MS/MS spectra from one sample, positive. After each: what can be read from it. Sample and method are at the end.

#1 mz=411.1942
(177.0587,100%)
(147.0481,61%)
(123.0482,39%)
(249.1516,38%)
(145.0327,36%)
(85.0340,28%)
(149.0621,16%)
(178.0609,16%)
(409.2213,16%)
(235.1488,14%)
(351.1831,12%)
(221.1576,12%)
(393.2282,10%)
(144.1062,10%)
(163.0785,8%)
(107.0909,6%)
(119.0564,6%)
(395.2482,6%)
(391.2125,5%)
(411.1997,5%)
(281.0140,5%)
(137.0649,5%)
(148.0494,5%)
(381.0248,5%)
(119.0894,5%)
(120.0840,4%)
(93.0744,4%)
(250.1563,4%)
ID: Composition C23H27N2O5+; not identified further. This scan alone may not settle the call. It comes off at 4.3 min.

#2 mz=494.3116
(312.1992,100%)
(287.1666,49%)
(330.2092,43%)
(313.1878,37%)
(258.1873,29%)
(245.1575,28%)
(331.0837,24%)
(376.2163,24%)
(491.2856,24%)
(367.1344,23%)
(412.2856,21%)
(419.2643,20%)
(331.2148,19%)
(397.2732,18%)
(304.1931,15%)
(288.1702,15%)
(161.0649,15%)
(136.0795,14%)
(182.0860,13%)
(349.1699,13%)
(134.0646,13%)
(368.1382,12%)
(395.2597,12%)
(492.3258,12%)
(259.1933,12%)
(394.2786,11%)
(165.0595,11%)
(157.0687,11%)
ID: Tentative composition C27H44NO7+. The call may need more than this one scan. It comes off at 4.7 min.

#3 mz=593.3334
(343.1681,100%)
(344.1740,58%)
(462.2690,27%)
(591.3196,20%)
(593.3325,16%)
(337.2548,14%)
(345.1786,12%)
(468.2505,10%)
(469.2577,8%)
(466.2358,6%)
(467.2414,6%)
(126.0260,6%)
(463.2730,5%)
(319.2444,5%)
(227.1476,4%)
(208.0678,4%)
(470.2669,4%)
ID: C33H45N4O6+; most likely C33H44N4O6 as [M+H]+. No structure assigned. Confidence 0.84. It comes off at 4.6 min.
Annotated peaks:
  m/z 319.2444 C24H31+
  m/z 337.2548 C24H33O+
  m/z 462.2690 C29H36NO4+
  m/z 466.2358 C26H32N3O5+
  m/z 467.2414 C28H35O6+
  m/z 468.2505 C26H34N3O5+
  m/z 469.2577 C28H37O6+
  m/z 593.3325 precursor
Structure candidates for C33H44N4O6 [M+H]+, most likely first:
  CCC1=C(C)C(=O)NC1CC1=NC(=Cc2[nH]c(CC3NC(=O)C(CC)C3C)c(C)c2CCC(=O)O)C(CCC(=O)O)=C1C (in silico) 12%
  CCC=C(C)C(Cc1[nH]c(C=C2N=C(CC3NC(=O)C(C)=C3CC)C(C)=C2CCC(=O)O)c(CCC(=O)O)c1C)NC=O 4%
  not listed 84%

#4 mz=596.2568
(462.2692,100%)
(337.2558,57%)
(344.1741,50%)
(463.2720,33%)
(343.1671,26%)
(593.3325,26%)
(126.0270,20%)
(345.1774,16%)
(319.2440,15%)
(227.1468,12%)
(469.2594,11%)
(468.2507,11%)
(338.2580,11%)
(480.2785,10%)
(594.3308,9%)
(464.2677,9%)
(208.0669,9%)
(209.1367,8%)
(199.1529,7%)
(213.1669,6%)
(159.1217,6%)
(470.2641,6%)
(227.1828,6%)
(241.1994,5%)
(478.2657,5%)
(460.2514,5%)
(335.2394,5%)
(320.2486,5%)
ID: Tentatively 3-Sulfocholyltaurine, CC(CCC(=O)NCCS(=O)(=O)O)C1CCC2C3C(O)CC4CC(OS(=O)(=O)O)CCC4(C)C3CC(O)C12C or a related isomer (C26H45NO10S2, [M+H]+). Likely class: Steroids and steroid derivatives. Confidence 0.52. It comes off at 4.7 min.
Annotated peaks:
  m/z 159.1217 C9H19S+
  m/z 199.1529 C12H23S+
  m/z 208.0669 C7H14NO4S+
  m/z 209.1367 C13H21S+
  m/z 227.1468 C13H23OS+
  m/z 241.1994 C15H29S+
  m/z 319.2440 C24H31+
  m/z 468.2507 C21H42NO6S2+
Structure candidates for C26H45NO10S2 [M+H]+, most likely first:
  3-Sulfocholyltaurine, CC(CCC(=O)NCCS(=O)(=O)O)C1CCC2C3C(O)CC4CC(OS(=O)(=O)O)CCC4(C)C3CC(O)C12C 42%
  CC(CCC(=O)NCCS(=O)(=O)O)C1CCC2C3C(OS(=O)(=O)O)CC4CC(O)CCC4(C)C3CC(O)C12C 6%
  not listed 52%

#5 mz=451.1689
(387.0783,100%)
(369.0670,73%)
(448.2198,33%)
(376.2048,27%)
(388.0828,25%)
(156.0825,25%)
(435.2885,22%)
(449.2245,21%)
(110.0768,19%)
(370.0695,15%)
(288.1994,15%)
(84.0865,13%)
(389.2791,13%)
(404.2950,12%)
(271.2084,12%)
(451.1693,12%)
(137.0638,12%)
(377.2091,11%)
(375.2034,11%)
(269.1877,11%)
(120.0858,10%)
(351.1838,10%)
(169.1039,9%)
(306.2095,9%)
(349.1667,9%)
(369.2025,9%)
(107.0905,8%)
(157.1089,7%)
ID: Unassigned. It comes off at 4.3 min.

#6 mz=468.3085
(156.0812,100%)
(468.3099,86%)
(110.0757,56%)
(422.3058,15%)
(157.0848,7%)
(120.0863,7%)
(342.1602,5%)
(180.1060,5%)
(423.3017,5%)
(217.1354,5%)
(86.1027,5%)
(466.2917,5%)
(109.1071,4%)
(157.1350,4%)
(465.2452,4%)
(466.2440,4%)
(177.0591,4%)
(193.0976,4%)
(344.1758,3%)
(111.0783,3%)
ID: C24H42N3O6+; most likely C24H41N3O6 as [M+H]+. No structure assigned. This scan alone may not settle the call. Confidence 0.72. It comes off at 4.3 min.
Annotated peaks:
  m/z 156.0812 C11H10N+
  m/z 157.1350 C8H17N2O+
  m/z 217.1354 C13H17N2O+
  m/z 422.3058 C23H40N3O4+ (CH2O2 lost)
  m/z 468.3099 precursor

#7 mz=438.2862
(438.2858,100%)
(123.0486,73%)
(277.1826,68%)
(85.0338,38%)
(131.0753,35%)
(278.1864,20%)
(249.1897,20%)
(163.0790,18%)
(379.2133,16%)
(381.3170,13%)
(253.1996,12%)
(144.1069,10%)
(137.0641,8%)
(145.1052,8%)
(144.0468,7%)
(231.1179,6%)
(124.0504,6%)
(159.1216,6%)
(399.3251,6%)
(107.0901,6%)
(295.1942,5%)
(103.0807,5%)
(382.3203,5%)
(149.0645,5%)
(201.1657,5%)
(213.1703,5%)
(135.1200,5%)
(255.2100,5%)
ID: Tentative composition C24H40NO6+. This scan alone may not settle the call. It comes off at 4.8 min.

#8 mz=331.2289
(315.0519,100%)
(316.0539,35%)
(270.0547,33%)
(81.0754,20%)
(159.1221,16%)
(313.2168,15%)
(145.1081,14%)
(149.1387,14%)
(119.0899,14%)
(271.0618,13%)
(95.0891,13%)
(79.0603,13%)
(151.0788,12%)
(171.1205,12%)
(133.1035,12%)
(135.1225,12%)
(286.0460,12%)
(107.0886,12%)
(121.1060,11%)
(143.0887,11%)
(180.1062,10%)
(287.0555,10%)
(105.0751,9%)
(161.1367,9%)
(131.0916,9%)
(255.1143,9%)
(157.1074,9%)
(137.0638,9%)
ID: Tentative composition C21H31O3+. This scan alone may not settle the call. Much of the strong signal is not assigned to this ion. It comes off at 4.7 min.

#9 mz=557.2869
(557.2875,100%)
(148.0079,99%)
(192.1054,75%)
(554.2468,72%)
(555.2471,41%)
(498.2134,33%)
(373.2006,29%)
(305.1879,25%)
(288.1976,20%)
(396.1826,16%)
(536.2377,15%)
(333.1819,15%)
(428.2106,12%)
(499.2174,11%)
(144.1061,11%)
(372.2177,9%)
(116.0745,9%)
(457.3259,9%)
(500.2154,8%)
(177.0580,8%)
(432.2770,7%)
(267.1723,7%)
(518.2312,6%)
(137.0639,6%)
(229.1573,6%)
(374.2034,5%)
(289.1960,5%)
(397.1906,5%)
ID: Tentative composition C25H46N2NaO8S+. Another ion of the same compound would help confirm this. Confidence 0.60. It comes off at 4.7 min.
Annotated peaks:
  m/z 137.0639 C5H13O2S+
  m/z 148.0079 C4H6NO3S+
  m/z 177.0580 C7H13O3S+
  m/z 192.1054 C8H18NO2S+
  m/z 396.1826 C18H31NNaO5S+
  m/z 397.1906 C17H33O8S+
  m/z 498.2134 C22H37NNaO8S+ (C3H9N lost)
  m/z 557.2875 precursor

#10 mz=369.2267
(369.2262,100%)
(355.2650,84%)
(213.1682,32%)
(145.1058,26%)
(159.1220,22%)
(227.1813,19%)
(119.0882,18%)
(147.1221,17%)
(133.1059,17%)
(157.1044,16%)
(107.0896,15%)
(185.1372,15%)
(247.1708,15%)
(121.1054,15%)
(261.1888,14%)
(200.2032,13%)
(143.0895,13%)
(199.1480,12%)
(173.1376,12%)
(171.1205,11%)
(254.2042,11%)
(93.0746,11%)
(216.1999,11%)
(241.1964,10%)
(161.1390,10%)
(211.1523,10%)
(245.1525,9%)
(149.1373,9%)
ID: Composition C18H34NaO6+; not identified further. Another ion of the same compound would help confirm this. Much of the strong signal is not assigned to this ion. It comes off at 4.8 min.

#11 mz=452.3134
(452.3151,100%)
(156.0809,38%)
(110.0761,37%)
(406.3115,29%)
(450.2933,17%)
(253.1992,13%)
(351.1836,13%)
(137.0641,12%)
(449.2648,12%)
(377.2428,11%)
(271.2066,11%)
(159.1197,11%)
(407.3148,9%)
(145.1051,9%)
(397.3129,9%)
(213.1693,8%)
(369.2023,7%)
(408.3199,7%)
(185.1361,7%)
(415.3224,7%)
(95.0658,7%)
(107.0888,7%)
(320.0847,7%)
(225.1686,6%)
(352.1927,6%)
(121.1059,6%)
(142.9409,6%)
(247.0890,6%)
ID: Tentative composition C24H42N3O5+. It comes off at 4.5 min.

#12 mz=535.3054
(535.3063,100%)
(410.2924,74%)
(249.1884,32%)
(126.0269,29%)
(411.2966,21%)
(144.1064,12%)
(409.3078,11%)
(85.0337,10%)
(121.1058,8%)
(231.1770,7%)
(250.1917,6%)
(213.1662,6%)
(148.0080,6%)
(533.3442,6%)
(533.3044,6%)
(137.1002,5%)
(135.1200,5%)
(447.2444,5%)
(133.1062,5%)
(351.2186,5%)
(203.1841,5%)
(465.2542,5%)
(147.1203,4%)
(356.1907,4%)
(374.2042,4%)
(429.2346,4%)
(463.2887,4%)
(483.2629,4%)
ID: Tentative composition C25H47N2O8S+. Confidence 0.64. It comes off at 4.6 min.
Annotated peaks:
  m/z 133.1062 C7H17S+
  m/z 147.1203 C8H19S+
  m/z 148.0080 C4H6NO3S+
  m/z 203.1841 C12H27S+
  m/z 213.1662 C16H21+
  m/z 351.2186 C20H31O5+
  m/z 356.1907 C18H30NO4S+
  m/z 374.2042 C18H32NO5S+
  m/z 409.3078 C23H41N2O4+
  m/z 429.2346 C22H37O6S+
  m/z 447.2444 C22H39O7S+ (C3H8N2O lost)
  m/z 463.2887 C22H43N2O6S+ (C3H4O2 lost)
  m/z 465.2542 C22H41O8S+ (C3H6N2 lost)
Structure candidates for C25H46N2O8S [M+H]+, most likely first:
  C[N+](C)(C)CC(CC(=O)[O-])OC(=O)CCCCCCCC=CCCCCCC(=O)NCCS(=O)(=O)O (in silico) 22%
  not listed 78%

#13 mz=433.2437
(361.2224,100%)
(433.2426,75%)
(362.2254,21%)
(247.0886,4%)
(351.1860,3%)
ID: C19H38NaO9+; most likely C19H38O9 as [M+Na]+. No structure assigned. Likely class: Carboxylic acids and derivatives. Confidence 0.72. It comes off at 4.3 min.
Structure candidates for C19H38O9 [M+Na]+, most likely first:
  CCCCOCCOCCOCCOCCOCCOCCOCCC(=O)O 23%
  not listed 77%

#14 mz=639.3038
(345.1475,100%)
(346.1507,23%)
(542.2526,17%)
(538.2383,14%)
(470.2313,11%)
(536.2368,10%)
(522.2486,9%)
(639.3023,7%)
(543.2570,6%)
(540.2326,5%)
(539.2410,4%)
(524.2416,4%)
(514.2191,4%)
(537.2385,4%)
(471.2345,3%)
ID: Tentative composition C33H43N4O9+. This scan alone may not settle the call. Confidence 0.72. It comes off at 4.3 min.
Annotated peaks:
  m/z 538.2383 C32H32N3O5+
  m/z 540.2326 C28H34N3O8+ (C5H9NO lost)
  m/z 542.2526 C28H36N3O8+ (C5H7NO lost)
  m/z 639.3023 precursor

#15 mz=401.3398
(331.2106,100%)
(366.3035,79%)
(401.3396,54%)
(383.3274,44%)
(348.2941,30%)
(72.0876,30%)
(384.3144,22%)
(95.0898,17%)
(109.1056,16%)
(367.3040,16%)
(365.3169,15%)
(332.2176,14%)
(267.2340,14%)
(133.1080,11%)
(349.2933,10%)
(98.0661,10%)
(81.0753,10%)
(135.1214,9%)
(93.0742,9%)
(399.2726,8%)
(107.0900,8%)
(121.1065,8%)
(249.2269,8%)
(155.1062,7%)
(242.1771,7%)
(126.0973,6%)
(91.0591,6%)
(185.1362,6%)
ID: C22H45N2O4+; most likely C22H44N2O4 as [M+H]+. No structure assigned. It comes off at 4.7 min.

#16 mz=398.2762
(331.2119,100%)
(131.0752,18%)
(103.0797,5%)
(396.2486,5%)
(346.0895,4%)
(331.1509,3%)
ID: C18H40NO8+; most likely C18H36O8 as [M+NH4]+. No structure assigned. Another ion of the same compound would help confirm this. Confidence 0.78. It comes off at 4.5 min.
Annotated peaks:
  m/z 331.2119 C17H31O6+ (CH9NO2 lost)

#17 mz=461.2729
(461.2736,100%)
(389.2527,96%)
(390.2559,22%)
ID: C21H42NaO9+; most likely C21H42O9 as [M+Na]+. No structure assigned. Confidence 0.78. It comes off at 4.8 min.
Structure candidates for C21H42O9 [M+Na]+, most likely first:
  CC(O)COC(C)COC(C)COC(C)COC(C)COC(C)COCCC(=O)O 24%
  CC(O)COC(C)COC(C)COC(C)COC(C)COC(C)COC(C)C(=O)O (in silico) 11%
  not listed 65%

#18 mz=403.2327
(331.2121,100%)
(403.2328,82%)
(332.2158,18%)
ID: C18H36NaO8+; most likely C18H36O8 as [M+Na]+. No structure assigned. Confidence 0.85. It comes off at 4.4 min.
Structure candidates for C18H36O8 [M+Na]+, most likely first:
  CC(O)COC(C)COC(C)COC(C)COC(C)COCCC(=O)O 30%
  CCC(C)COCCOCCOCCOCCOCCOCCC(=O)O 12%
  CC(O)COC(C)COC(C)COC(C)COC(C)COC(C)C(=O)O (in silico) 3%
  not listed 55%

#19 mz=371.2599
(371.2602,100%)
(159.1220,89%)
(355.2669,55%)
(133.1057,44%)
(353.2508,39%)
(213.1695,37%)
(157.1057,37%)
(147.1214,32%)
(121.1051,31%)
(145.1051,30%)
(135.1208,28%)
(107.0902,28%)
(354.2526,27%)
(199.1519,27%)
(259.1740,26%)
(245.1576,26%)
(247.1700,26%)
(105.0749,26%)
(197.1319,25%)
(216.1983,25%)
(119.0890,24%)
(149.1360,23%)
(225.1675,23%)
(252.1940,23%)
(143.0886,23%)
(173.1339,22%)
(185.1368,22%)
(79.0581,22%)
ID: Composition C24H35O3+; not identified further. Much of the strong signal is not assigned to this ion. It comes off at 4.7 min.

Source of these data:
Sample origin: Mus musculus
MS platform: impact
Preparation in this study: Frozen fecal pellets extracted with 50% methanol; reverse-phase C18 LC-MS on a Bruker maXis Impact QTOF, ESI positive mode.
Latitude and longitude as deposited: 32.84 N, 117.26 W
Method: LC-MS C18 positive ESI, maXis Impact
Extract: 50% methanol
Infection phase: post
Material: feces
Time: day 14 post-infection
Health: Chagas disease (infected)
Treatment: Trypanosoma cruzi infection (CL+Luc)
Tags: Chagas, fecal, Trypanosoma cruzi
